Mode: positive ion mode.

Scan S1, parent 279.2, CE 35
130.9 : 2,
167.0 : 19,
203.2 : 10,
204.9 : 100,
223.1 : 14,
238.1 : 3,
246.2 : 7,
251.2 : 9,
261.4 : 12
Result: Tentative composition C16H23O4+. This spectrum alone may not be enough to confirm it. Retention 582 s.

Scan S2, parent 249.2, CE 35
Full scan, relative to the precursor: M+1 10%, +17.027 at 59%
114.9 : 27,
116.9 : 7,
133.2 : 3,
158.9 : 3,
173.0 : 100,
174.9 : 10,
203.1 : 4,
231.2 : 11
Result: Tentative composition C13H29O4+. This spectrum alone may not be enough to confirm it. Retention 542 s.

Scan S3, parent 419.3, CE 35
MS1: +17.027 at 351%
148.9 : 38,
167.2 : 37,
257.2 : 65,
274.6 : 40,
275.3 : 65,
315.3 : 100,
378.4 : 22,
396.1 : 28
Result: Tentative composition C26H43O4+. This spectrum alone may not be enough to confirm it. Retention 582 s.

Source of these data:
MS platform: LTQ-FT (Thermo Fisher Scientific)
Run details: blank injection
Study: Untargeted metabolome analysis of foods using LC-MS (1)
